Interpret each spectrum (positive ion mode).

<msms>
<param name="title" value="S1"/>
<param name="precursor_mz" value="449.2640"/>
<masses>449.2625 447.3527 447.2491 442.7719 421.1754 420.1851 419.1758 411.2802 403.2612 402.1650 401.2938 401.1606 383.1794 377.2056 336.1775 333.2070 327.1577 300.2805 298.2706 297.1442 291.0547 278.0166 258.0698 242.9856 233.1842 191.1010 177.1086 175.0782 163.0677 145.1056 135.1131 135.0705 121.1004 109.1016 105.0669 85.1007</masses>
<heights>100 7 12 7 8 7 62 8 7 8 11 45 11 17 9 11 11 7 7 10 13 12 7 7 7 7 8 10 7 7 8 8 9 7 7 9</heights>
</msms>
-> Low-mass fragments fit 121.1004 C9H13+, 85.1007 C6H13+. No confident formula. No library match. Retention 348 s.

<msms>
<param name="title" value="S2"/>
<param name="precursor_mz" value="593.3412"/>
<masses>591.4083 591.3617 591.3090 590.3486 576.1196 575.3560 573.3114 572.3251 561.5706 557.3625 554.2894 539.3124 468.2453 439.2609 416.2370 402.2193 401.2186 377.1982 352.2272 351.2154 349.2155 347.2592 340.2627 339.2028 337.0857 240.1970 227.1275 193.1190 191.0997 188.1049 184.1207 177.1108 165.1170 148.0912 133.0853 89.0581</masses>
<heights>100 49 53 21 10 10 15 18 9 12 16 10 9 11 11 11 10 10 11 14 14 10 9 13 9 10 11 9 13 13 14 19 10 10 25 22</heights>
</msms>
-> Precursor loses HCl to 557.3625. Low-mass fragments fit 133.0853 C6H13O3+. No confident formula. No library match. Retention 295 s.

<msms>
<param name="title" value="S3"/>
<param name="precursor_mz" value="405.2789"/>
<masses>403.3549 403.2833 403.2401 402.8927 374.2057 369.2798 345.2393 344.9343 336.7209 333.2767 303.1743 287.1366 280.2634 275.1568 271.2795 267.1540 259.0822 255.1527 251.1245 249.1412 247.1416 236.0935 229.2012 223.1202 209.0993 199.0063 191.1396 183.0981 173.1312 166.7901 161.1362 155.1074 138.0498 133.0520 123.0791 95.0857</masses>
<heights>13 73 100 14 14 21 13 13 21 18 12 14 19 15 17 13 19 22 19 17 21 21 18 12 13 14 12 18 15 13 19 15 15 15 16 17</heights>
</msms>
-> Low-mass fragments fit 173.1312 C13H17+, 95.0857 C7H11+. No confident formula. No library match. Retention 308 s.

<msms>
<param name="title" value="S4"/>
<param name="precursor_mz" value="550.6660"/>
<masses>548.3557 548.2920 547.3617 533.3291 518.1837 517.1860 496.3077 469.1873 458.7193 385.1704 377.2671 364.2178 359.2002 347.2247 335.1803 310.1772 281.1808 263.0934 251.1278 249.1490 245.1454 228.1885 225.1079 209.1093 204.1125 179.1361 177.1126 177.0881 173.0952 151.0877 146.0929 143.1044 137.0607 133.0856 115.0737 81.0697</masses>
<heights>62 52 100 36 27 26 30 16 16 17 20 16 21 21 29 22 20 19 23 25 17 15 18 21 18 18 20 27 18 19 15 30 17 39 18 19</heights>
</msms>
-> Low-mass fragments fit 133.0856 C6H13O3+, 81.0697 C6H9+. No confident formula. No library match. Retention 272 s.

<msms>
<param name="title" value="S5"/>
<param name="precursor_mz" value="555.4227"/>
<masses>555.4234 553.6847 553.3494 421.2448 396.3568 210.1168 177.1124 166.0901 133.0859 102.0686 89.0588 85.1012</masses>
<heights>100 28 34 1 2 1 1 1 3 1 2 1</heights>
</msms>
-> Low-mass fragments fit 133.0859 C6H13O3+, 89.0588 C4H9O2+. No confident formula. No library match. Retention 471 s.

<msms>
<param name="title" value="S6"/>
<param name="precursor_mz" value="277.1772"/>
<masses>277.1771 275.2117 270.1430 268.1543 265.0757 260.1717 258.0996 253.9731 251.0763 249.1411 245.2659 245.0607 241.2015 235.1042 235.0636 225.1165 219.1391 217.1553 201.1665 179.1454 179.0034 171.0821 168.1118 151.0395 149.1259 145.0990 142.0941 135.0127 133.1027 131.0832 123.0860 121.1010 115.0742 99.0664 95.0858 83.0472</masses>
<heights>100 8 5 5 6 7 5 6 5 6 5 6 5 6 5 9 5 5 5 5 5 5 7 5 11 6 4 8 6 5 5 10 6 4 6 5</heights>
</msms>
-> Precursor loses C2H4O2 to 217.1553. Best ion formula, uncertain: C15H26NaO3+. A better scan would help confirm this. Retention 224 s.
